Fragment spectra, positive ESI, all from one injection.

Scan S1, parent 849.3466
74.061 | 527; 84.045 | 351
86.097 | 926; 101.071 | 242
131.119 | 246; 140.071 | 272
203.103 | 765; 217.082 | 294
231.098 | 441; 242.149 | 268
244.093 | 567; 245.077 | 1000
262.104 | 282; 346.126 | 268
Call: Low-mass fragments fit 140.071 C7H10NO2+, 131.119 C6H15N2O+, 101.071 C4H9N2O+, 86.097 C5H12N+, 84.045 C4H6NO+, 74.061 C3H8NO+. tR 2.5 min.

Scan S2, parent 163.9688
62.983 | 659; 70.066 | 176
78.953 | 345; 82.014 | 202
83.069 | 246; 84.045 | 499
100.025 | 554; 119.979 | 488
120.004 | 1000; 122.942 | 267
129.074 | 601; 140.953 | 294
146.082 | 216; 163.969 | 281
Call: Losses from the precursor: CO2 to 119.979. tR 0.6 min.

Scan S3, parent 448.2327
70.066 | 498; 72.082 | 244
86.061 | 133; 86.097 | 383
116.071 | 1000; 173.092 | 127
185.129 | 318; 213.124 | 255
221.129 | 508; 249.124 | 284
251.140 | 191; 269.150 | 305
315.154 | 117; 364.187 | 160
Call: Low-mass fragments fit 173.092 C7H13N2O3+, 116.071 C5H10NO2+, 86.097 C5H12N+. tR 2.1 min.

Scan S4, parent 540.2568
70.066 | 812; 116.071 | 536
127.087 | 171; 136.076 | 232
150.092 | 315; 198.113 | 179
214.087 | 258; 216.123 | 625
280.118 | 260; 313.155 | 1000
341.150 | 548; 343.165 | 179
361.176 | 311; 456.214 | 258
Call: C25H38N3O10+; most likely C25H37N3O10 as [M+H]+. No structure assigned. Class: Carboxylic acids and derivatives. Estimated probability 0.89. tR 2.6 min.
Chance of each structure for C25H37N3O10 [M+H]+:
  CC(C)C(NCC(=O)C(O)C(O)C(O)CO)C(=O)NC(Cc1ccc(O)cc1)C(=O)N1CCCC1C(=O)O (in silico): 11%
  CC(C)C(NC(=O)C(Cc1ccc(O)cc1)NCC(=O)C(O)C(O)C(O)CO)C(=O)N1CCCC1C(=O)O (in silico): 6%
  something else: 83%
Peak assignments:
  70.066 = C4H8N+
  116.071 = C5H10NO2+
  127.087 = C6H11N2O+
  136.076 = C8H10NO+
  150.092 = C9H12NO+
  198.113 = C10H16NO3+
  214.087 = C13H12NO2+
  216.123 = C10H18NO4+
  280.118 = C14H18NO5+
  313.155 = C18H21N2O3+
  343.165 = C19H23N2O4+
  361.176 = C19H25N2O5+
  456.214 = C24H30N3O6+

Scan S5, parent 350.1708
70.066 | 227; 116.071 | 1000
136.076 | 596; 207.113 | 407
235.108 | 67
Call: Likely Ala-Tyr-Pro, CC(N)C(=O)NC(Cc1ccc(O)cc1)C(=O)N1CCCC1C(=O)O or a close isomer (C17H23N3O5, [M+H]+). Class: Carboxylic acids and derivatives. Estimated probability 0.72. tR 1.5 min.
Chance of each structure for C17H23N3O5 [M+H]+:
  Ala-Tyr-Pro, CC(N)C(=O)NC(Cc1ccc(O)cc1)C(=O)N1CCCC1C(=O)O: 72%
  something else: 28%
Peak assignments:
  70.066 = C4H8N+
  116.071 = C5H10NO2+
  136.076 = C8H10NO+
  207.113 = C11H15N2O2+
  235.108 = C12H15N2O3+

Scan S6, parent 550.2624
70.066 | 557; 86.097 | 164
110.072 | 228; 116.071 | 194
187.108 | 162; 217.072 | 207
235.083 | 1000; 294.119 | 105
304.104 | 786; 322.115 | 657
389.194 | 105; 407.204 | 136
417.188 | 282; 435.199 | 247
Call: C24H36N7O8+; most likely C24H35N7O8 as [M+H]+. No structure assigned. Class: Polypeptides. Estimated probability 0.85. tR 3.0 min.
Peak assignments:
  70.066 = C4H8N+
  86.097 = C5H12N+
  110.072 = C5H8N3+
  116.071 = C5H10NO2+
  187.108 = C8H15N2O3+
  217.072 = C10H9N4O2+
  235.083 = C10H11N4O3+
  294.119 = C11H20NO8+
  322.115 = C13H16N5O5+
  389.194 = C18H25N6O4+
  407.204 = C18H27N6O5+
  417.188 = C19H25N6O5+
  435.199 = C19H27N6O6+

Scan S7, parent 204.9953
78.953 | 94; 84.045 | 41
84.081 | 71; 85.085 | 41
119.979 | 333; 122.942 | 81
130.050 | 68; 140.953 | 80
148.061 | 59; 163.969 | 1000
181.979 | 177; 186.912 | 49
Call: Reads as inorganic or metal-containing ion. Estimated probability 0.80. tR 0.6 min.

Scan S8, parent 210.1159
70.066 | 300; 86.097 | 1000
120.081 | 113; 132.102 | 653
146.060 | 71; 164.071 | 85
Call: Low-mass fragments fit 132.102 C6H14NO2+, 86.097 C5H12N+. Candidate ion formulas, none certain: C8H20NO3S+, score 0.40. tR 1.1 min.

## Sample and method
Sample origin: Bacteroides vulgatus
MS platform: Q Exactive
Run details: method: C18 reverse phase, positive ESI, Q Exactive; time: 18 h; strain: ATCC 8482; treatment: no chemical mixture (control); extract: methanol-water 1:1
Title: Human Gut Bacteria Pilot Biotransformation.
